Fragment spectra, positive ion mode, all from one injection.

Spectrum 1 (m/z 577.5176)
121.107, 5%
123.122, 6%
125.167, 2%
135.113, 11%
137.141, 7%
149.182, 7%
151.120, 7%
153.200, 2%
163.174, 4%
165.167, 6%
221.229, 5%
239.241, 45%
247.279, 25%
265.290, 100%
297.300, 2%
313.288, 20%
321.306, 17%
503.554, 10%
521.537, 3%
Best ion formula, uncertain: C37H69O4+. It comes off at 28.8 min.

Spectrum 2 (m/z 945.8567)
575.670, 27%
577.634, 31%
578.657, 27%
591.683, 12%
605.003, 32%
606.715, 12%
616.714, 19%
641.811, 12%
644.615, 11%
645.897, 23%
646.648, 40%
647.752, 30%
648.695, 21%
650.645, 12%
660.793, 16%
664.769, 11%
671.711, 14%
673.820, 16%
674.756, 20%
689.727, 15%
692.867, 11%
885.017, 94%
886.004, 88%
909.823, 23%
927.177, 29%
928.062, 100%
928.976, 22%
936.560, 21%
Best ion formula, uncertain: C59H113N2O6+. Another ion of the same compound would help confirm this. It comes off at 28.8 min.

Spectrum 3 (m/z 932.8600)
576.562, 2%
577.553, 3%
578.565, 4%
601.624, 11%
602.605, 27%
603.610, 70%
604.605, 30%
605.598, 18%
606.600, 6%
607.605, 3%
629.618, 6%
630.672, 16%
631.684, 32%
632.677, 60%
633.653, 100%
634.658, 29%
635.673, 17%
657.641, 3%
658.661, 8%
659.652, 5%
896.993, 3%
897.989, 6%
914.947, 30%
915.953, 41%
Best ion formula, uncertain: C59H114NO6+. A better scan would help confirm this. It comes off at 28.9 min.

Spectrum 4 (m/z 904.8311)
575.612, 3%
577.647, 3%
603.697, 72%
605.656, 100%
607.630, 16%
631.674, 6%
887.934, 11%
Best ion formula, uncertain: C57H110NO6+. A better scan would help confirm this. It comes off at 28.9 min.

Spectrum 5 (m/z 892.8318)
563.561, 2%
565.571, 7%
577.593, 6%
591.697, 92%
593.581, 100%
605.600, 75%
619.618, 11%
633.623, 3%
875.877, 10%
Best ion formula, uncertain: C56H110NO6+. A better scan would help confirm this. It comes off at 29.0 min.

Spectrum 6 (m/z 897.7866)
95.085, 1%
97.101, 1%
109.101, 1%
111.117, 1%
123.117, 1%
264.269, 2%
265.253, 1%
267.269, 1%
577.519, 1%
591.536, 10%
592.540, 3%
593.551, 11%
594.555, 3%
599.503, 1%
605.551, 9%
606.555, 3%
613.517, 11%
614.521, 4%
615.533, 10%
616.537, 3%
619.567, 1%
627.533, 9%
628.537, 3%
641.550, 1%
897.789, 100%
C56H106NaO6+; most likely C56H106O6 as [M+Na]+. No structure assigned. Class: Glycerolipids. (p = 0.82). It comes off at 29.0 min.
Fragment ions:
- 95.085 C7H11+
- 97.101 C7H13+
- 109.101 C8H13+
- 111.117 C8H15+
- 123.117 C9H15+
- 265.253 C18H33O+
- 267.269 C18H35O+
- 591.536 C38H71O4+
- 593.551 C38H73O4+
- 599.503 C37H68NaO4+
- 605.551 C39H73O4+
- 613.517 C38H70NaO4+
- 619.567 C40H75O4+
- 627.533 C39H72NaO4+
- 641.550 C40H74NaO4+
- 897.789 C56H106NaO6+ precursor

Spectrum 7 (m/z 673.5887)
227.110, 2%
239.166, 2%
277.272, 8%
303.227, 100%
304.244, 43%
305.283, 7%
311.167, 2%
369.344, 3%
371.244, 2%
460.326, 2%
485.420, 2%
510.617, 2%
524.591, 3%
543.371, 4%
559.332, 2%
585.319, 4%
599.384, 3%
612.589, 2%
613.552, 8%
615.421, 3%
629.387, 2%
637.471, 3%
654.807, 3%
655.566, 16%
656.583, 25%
The ion is C45H78NaO2+. A better scan would help confirm this. It comes off at 29.0 min.

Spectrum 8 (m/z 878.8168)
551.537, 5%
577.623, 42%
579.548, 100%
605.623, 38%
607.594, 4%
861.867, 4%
Best ion formula, uncertain: C55H108NO6+. It comes off at 29.1 min.

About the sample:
Organism or sample type: Homo sapiens
MS platform: LTQ Velos ETD
Study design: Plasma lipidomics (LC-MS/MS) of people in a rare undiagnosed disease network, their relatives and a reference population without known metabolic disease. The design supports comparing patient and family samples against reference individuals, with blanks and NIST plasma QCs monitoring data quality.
Sample: material: blood plasma; clinical group: reference population, no known metabolic disease; method: LC-MS/MS lipidomics positive mode
Title: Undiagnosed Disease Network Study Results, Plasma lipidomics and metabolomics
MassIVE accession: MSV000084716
